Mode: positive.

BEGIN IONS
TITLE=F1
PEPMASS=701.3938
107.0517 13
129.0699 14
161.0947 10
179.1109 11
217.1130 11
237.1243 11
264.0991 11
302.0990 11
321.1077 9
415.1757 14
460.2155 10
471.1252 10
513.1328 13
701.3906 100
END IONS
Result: Best ion formula, uncertain: C30H62NaO16+. This ion alone may not settle the call. Retention time: 187 s.

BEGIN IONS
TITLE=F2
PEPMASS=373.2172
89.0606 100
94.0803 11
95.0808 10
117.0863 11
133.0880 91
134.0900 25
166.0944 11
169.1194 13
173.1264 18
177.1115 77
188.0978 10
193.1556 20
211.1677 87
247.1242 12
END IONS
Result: Precursor loses C6H12O6 to 193.1556. Low-mass fragments fit 89.0606 C4H9O2+. No formula scored well. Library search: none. Retention time: 188 s.

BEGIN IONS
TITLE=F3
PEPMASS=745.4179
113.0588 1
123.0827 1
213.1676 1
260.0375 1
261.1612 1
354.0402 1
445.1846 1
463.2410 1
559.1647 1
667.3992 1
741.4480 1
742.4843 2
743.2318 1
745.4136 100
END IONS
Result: Best ion formula, uncertain: C32H66NaO17+. This ion alone may not settle the call. Retention time: 188 s.

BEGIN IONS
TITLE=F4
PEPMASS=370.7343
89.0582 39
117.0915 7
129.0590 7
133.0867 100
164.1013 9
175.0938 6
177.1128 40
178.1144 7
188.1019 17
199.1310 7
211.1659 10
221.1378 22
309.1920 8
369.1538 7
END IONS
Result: Low-mass fragments fit 117.0915 C6H13O2+, 89.0582 C4H9O2+. No formula scored well. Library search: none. Retention time: 188 s.

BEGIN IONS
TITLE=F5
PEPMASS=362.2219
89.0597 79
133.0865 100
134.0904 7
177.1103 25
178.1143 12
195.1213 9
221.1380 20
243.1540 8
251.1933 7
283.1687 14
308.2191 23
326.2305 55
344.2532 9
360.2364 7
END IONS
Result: Low-mass fragments fit 89.0597 C4H9O2+. No formula scored well. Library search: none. Retention time: 189 s.

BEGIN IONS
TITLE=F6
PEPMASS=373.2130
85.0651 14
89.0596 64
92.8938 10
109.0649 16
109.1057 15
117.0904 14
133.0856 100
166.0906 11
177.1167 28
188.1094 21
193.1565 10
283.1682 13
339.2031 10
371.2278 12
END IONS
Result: Low-mass fragments fit 89.0596 C4H9O2+. No formula scored well. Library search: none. Retention time: 189 s.

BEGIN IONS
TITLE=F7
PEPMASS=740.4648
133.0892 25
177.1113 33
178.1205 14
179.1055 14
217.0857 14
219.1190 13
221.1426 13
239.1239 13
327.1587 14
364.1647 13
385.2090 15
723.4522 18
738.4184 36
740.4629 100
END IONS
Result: Best ion formula, uncertain: C32H70NO17+. A better scan would help confirm this. Retention time: 189 s.
Fragment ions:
- 740.4629: C32H70NO17+ precursor
- 327.1587: C20H23O4+
- 217.0857: C13H13O3+
- 179.1055: C11H15O2+
- 177.1113: C8H17O4+

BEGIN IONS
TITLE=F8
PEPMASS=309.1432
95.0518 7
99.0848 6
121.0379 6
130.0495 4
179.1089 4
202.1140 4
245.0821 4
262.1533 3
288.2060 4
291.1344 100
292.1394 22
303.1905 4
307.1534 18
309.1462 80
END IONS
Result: Candidate ion formulas, none certain: C15H21N2O5+ 0.73. Top candidate: [M+H]+ of C15H20N2O5. Under C15H21N2O5+: assigned ions: 291.1344 C15H19N2O4+, 130.0495 C5H8NO3+, 121.0379 C6H5N2O+. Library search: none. Retention time: 189 s.

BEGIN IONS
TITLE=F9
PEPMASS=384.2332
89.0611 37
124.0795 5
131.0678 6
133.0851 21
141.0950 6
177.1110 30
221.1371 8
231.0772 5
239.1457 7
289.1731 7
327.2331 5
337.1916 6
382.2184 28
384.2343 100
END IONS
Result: Best ion formula, uncertain: C18H35NNaO6+. This ion alone may not settle the call. Retention time: 190 s.

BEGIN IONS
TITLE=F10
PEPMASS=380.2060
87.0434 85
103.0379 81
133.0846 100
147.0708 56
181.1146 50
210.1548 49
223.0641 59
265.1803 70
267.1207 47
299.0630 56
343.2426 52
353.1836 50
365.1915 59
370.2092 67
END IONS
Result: Likely formula C20H29NO6 ([M+H]+, ion C20H30NO6+). Retention time: 191 s.

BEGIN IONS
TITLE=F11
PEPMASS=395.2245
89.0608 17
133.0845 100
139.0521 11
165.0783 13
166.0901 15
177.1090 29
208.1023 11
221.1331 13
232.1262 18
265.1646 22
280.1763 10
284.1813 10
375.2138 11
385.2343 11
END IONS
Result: Best ion formula, uncertain: C18H35O9+. A better scan would help confirm this. Retention time: 192 s.

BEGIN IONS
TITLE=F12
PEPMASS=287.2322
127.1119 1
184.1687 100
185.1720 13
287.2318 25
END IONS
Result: [M+H]+ of C15H30N2O3, probably carboxymethyl-dimethyl-[3-(octanoylamino)propyl]azanium, CCCCCCCC(=O)NCCC[N+](C)(C)CC(=O)[O-]. Retention time: 193 s.
Fragment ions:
- 287.2318: C15H31N2O3+ precursor
- 184.1687: C11H22NO+
Candidates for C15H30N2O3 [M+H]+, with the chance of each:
- carboxymethyl-dimethyl-[3-(octanoylamino)propyl]azanium, CCCCCCCC(=O)NCCC[N+](C)(C)CC(=O)[O-], p=0.82
- none of these, p=0.18

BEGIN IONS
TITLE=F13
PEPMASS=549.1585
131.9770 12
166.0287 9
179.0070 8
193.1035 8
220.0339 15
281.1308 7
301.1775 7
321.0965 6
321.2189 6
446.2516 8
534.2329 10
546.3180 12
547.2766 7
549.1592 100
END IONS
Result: Best ion formula, uncertain: C24H30NaO13+. A better scan would help confirm this. Retention time: 193 s.

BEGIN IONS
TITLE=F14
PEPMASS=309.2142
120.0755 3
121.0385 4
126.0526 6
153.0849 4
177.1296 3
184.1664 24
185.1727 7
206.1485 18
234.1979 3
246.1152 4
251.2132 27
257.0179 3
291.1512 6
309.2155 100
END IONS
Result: The ion is C15H30N2NaO3+. This ion alone may not settle the call. Retention time: 194 s.

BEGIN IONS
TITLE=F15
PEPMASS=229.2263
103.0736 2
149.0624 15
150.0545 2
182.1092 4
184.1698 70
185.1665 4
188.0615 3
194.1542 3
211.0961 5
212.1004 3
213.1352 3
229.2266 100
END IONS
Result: Likely formula C13H28N2O ([M+H]+, ion C13H29N2O+). Likely class: Fatty Acyls. A better scan would help confirm this. Retention time: 195 s.
Fragment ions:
- 229.2266: C13H29N2O+ precursor
- 184.1698: C11H22NO+
Candidates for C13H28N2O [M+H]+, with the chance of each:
- N-[3-(dimethylamino)propyl]octanamide, CCCCCCCC(=O)NCCCN(C)C, p=0.25
- N-[2-(dimethylamino)ethyl]nonanamide, CCCCCCCCC(=O)NCCN(C)C, p=0.20
- none of these, p=0.55

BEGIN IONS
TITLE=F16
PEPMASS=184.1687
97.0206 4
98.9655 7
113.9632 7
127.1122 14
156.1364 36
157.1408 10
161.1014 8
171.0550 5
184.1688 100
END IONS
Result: Likely formula C11H21NO ([M+H]+, ion C11H22NO+). A better scan would help confirm this. Retention time: 196 s.
Fragment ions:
- 184.1688: C11H22NO+ precursor
- 156.1364: C9H18NO+
- 127.1122: C8H15O+
Candidates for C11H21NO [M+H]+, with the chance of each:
- N-hexylcyclobutanecarboxamide, CCCCCCNC(=O)C1CCC1, p=0.12
- none of these, p=0.88

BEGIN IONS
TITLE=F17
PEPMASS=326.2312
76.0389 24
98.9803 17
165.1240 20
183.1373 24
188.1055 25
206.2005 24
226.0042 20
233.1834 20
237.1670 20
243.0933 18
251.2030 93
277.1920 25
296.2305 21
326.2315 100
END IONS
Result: Best ion formula, uncertain: C18H32NO4+. Some main peaks are unassigned, so the spectrum may be mixed. Retention time: 196 s.

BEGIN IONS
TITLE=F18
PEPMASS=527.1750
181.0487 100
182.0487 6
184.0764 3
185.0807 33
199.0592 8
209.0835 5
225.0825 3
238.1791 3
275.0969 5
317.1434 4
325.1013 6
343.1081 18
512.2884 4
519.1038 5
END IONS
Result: Likely formula C24H30O13 ([M+H]+, ion C24H31O13+). A better scan would help confirm this. Retention time: 197 s.
Fragment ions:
- 275.0969: C8H19O10+
- 199.0592: C9H11O5+
- 185.0807: C9H13O4+
- 181.0487: C9H9O4+
Candidates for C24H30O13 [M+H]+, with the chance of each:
- COc1cc(C(=O)OCC2OC(Oc3cc(OC)c(OC)c(OC)c3)C(O)C(O)C2O)cc(OC)c1O, p=0.15
- none of these, p=0.85

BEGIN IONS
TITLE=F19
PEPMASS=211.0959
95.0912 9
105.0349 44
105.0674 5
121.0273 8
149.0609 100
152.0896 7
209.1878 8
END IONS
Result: The ion is C11H15O4+. A better scan would help confirm this. Retention time: 198 s.

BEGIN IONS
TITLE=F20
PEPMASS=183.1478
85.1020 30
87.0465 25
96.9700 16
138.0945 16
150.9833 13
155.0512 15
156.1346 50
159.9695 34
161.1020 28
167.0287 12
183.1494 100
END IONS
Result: The ion is C10H19N2O+. A better scan would help confirm this. Some main peaks are unassigned, so the spectrum may be mixed. Retention time: 199 s.

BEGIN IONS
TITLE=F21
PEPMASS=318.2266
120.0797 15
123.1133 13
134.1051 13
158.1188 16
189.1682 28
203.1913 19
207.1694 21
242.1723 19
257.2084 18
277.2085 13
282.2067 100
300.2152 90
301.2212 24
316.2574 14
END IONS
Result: Likely formula C16H31NO5 ([M+H]+, ion C16H32NO5+). Retention time: 199 s.

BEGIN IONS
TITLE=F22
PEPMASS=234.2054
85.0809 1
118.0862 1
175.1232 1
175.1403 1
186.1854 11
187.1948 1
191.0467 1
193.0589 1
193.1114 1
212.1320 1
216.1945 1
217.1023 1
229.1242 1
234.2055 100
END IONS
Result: Best ion formula, uncertain: C12H28NO3+. Retention time: 200 s.
Fragment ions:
- 234.2055: C12H28NO3+ precursor
- 216.1945: C12H26NO2+
- 186.1854: C11H24NO+
- 118.0862: C5H12NO2+
Candidates, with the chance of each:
- N,N-bis(2-hydroxyethyl)octan-1-amine oxide, CCCCCCCC[N+]([O-])(CCO)CCO as [M+H]+, p=0.14
- 3-[2-hydroxyoctyl(methyl)amino]propane-1,2-diol, CCCCCCC(O)CN(C)CC(O)CO as [M+H]+, p=0.03
- hexyl-hydroxy-(4-hydroxybutyl)-(2-hydroxyethyl)azanium, CCCCCC[N+](O)(CCO)CCCCO as [M]+, p=0.03
- none of these, p=0.80

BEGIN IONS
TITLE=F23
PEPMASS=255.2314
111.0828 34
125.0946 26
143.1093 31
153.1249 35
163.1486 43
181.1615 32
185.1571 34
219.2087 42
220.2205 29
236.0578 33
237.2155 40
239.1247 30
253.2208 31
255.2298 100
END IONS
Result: Likely formula C16H30O2 ([M+H]+, ion C16H31O2+). Some main peaks are unassigned, so the spectrum may be mixed. Retention time: 201 s.

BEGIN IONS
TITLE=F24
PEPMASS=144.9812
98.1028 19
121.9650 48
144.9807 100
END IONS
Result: Best ion formula, uncertain: C2H7ClO3P+. A better scan would help confirm this. Retention time: 202 s.

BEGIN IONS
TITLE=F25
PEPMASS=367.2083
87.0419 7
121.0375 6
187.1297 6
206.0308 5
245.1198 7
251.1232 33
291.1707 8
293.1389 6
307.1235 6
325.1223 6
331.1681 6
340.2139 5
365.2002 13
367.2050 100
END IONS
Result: Best ion formula, uncertain: C18H32NaO6+. Retention time: 203 s.

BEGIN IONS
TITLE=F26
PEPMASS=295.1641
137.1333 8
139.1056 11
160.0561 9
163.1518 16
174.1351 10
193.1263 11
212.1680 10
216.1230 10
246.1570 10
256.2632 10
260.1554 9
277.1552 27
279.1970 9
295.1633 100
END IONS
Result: Best ion formula, uncertain: C15H23N2O4+. A better scan would help confirm this. Retention time: 203 s.

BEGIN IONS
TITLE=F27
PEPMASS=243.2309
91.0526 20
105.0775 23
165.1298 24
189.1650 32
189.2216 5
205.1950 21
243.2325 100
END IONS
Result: Best ion formula, uncertain: C15H31O2+. A better scan would help confirm this. Retention time: 205 s.

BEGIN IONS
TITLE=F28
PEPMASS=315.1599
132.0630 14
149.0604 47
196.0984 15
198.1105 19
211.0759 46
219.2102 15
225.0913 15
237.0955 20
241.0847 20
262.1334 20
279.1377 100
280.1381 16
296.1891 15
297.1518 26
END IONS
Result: Likely formula C19H22O4 ([M+H]+, ion C19H23O4+). Retention time: 206 s.
Fragment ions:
- 279.1377: C19H19O2+
- 241.0847: C15H13O3+
- 225.0913: C15H13O2+
- 211.0759: C14H11O2+
- 149.0604: C9H9O2+

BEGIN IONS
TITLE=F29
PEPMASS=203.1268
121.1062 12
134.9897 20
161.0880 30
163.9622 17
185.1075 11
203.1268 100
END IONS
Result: The ion is C10H19O4+. A better scan would help confirm this. Retention time: 211 s.

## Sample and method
Sample origin: Homo sapiens
Mass spectrometer: maXis
Preparation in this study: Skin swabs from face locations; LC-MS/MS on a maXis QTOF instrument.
This injection: time: day 14, 4 hours after use; treatment: Colgate facial cleanser; material: facial skin swab
Study: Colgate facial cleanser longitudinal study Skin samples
Keywords: Facial cleanser, skin, temporal
Repository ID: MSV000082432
